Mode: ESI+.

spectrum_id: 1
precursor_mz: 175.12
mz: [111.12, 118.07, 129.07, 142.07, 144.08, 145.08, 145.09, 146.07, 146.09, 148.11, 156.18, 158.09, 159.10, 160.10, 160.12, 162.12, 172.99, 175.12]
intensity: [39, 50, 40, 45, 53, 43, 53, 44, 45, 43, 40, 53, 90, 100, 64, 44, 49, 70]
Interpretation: Ion formula probably C11H15N2+. This scan alone may not settle the call. It comes off at 12.9 min.

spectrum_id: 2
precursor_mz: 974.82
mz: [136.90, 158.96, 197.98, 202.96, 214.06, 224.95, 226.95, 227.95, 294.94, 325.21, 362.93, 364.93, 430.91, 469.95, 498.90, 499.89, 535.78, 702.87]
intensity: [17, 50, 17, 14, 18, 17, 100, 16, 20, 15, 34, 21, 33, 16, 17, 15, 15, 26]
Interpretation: Ion formula probably C63H108NO6+. It comes off at 12.8 min.

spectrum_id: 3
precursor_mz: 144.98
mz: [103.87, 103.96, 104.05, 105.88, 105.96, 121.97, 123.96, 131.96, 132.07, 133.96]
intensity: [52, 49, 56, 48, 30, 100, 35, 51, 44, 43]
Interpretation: Likely inorganic or metal-containing ion. Confidence 0.65. It comes off at 13.1 min.

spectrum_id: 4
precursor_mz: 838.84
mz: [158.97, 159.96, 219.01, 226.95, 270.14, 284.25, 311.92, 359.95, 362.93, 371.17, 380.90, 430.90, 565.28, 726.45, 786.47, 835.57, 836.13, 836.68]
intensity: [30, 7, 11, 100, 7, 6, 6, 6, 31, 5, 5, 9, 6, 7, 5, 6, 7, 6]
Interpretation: Likely salt cluster ion: C12H8O20F6Na11+. This scan alone may not settle the call. Confidence 0.88. It comes off at 13.1 min.

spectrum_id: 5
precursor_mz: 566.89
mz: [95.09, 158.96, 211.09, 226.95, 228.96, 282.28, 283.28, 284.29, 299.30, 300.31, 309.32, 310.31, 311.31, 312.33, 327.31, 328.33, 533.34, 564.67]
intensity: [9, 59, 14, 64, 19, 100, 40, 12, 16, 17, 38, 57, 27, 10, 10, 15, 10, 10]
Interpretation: Likely salt cluster ion: C8O8F12Na5+. This scan alone may not settle the call. Confidence 0.83. It comes off at 13.3 min.

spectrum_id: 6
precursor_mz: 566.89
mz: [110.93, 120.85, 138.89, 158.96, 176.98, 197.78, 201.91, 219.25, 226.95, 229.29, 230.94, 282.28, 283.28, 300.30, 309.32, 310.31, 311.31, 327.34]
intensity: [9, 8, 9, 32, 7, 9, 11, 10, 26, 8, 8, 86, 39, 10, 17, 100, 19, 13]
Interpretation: Likely salt cluster ion: C8O8F12Na5+. This scan alone may not settle the call. Confidence 0.82. It comes off at 13.3 min.

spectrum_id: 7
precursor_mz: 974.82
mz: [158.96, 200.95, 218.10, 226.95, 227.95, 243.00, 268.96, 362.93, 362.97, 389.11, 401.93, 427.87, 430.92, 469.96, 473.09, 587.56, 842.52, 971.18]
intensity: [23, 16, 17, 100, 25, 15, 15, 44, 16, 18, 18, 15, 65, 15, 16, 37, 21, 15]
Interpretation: Ion formula probably C63H108NO6+. It comes off at 13.1 min.

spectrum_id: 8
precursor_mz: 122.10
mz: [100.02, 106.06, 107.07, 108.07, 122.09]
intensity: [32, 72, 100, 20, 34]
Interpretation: [M+H]+ of C8H11N; best candidate, uncertain: N,N-Dimethylaniline, CN(C)c1ccccc1. This scan alone may not settle the call. Confidence 0.67. It comes off at 13.2 min.
Candidates for C8H11N [M+H]+, with the chance of each: N,N-Dimethylaniline, CN(C)c1ccccc1 0.67; other 0.33

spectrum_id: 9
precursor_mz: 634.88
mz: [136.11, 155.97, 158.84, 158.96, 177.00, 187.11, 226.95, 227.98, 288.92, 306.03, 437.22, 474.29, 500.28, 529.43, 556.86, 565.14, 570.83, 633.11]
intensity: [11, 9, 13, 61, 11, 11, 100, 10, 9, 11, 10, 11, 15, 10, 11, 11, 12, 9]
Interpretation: Likely inorganic or metal-containing ion. This scan alone may not settle the call. Confidence 0.78. It comes off at 13.0 min.

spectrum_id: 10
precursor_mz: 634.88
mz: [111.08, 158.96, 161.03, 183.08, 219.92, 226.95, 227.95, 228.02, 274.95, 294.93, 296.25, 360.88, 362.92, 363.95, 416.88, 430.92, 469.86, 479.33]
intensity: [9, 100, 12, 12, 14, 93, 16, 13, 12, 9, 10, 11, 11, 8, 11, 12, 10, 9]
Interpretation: Likely inorganic or metal-containing ion. This scan alone may not settle the call. Confidence 0.78. It comes off at 12.9 min.

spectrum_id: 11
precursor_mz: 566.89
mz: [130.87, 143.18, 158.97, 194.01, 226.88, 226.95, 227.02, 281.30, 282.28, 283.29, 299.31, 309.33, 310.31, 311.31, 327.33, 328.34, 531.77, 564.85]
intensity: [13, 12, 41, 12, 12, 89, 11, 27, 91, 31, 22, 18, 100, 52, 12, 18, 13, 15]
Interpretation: Likely salt cluster ion: C8O8F12Na5+. This scan alone may not settle the call. Confidence 0.84. It comes off at 13.3 min.

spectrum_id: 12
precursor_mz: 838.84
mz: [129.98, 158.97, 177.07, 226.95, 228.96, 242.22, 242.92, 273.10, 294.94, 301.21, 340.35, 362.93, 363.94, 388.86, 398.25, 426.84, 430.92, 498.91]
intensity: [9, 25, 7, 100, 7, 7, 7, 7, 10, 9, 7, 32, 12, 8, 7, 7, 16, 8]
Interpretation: Likely salt cluster ion: C12H8O20F6Na11+. This scan alone may not settle the call. Confidence 0.88. It comes off at 12.8 min.

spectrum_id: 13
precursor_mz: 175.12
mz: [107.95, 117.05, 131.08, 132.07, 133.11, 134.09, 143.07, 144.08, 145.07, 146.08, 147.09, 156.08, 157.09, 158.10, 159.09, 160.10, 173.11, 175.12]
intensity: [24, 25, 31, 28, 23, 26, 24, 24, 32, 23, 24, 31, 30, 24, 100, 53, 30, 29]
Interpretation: Ion formula probably C11H15N2+. This scan alone may not settle the call. It comes off at 13.0 min.

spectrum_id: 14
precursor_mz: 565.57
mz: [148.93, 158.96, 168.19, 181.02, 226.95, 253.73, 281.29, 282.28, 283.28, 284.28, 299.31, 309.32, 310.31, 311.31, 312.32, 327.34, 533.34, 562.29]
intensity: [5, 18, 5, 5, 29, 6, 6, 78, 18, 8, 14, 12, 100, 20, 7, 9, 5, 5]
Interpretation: Ion formula probably C36H73N2O2+. It comes off at 13.1 min.

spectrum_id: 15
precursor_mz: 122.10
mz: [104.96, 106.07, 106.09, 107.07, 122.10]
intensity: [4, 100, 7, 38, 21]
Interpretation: Likely formula C8H11N ([M+H]+, ion C8H12N+). Confidence 0.89. It comes off at 12.9 min.
Candidates for C8H11N [M+H]+, with the chance of each: N,N-Dimethylaniline, CN(C)c1ccccc1 0.25; other 0.75

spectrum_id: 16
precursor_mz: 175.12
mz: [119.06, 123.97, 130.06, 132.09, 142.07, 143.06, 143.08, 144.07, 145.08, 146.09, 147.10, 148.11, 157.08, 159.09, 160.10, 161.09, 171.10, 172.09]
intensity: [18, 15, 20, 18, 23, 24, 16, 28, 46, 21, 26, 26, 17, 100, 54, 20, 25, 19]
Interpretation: Ion formula probably C11H15N2+. This scan alone may not settle the call. It comes off at 12.8 min.

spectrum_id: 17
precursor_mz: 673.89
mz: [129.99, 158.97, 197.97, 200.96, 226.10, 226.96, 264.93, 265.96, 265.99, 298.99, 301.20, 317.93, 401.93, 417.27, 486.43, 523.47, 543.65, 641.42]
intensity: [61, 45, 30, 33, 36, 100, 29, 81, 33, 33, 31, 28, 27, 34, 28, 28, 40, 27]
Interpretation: Likely inorganic or metal-containing ion. Confidence 0.65. It comes off at 13.1 min.

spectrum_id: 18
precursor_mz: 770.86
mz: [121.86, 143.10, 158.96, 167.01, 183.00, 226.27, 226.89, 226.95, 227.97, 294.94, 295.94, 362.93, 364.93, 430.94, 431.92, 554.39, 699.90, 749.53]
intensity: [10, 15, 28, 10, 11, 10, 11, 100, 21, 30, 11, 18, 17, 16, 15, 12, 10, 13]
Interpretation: Likely salt cluster ion: C11H7O18F6Na10+. This scan alone may not settle the call. Confidence 0.88. It comes off at 13.3 min.

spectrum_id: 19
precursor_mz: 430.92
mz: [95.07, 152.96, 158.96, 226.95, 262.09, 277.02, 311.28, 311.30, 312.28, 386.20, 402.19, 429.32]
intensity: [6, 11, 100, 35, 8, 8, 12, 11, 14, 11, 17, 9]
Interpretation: Likely inorganic or metal-containing ion. Confidence 0.80. It comes off at 13.3 min.

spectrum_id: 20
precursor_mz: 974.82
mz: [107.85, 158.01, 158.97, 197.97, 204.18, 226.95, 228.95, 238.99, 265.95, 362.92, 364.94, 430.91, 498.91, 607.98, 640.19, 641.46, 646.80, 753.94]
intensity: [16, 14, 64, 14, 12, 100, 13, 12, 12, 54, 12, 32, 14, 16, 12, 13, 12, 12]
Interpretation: Ion formula probably C63H108NO6+. It comes off at 12.8 min.

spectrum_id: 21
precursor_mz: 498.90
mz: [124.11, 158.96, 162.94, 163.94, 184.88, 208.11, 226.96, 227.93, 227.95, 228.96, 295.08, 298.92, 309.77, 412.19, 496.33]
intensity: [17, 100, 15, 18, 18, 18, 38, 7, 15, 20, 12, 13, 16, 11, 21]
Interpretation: Likely inorganic or metal-containing ion. Confidence 0.65. It comes off at 13.1 min.

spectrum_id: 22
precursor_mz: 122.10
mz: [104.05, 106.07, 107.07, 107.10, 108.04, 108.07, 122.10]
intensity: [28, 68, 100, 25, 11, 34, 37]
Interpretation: [M+H]+ of C8H11N; best candidate, uncertain: N,N-Dimethylaniline, CN(C)c1ccccc1. This scan alone may not settle the call. Confidence 0.68. It comes off at 13.2 min.
Candidates for C8H11N [M+H]+, with the chance of each: N,N-Dimethylaniline, CN(C)c1ccccc1 0.68; other 0.32

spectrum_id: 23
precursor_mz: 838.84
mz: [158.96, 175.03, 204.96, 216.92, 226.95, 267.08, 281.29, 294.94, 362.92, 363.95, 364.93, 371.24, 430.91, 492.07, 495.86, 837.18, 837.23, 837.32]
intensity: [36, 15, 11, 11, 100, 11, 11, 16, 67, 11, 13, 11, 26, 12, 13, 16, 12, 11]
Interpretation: Likely salt cluster ion: C12H8O20F6Na11+. This scan alone may not settle the call. Confidence 0.88. It comes off at 13.1 min.

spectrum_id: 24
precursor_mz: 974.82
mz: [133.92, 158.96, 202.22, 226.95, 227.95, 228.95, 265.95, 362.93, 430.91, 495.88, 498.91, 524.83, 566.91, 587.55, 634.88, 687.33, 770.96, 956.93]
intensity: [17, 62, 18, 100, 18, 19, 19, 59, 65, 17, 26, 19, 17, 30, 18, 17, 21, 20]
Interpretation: Ion formula probably C63H108NO6+. It comes off at 13.1 min.

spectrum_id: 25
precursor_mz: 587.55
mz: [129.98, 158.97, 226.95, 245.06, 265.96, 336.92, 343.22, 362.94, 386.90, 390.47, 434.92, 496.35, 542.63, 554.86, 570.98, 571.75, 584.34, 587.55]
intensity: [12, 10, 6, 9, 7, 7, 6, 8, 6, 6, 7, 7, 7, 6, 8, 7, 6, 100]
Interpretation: Likely inorganic or metal-containing ion. Confidence 0.65. It comes off at 13.0 min.

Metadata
Mass spectrometer: impact
Run type: blank
Dataset: Psychotria Plant Extracts
MassIVE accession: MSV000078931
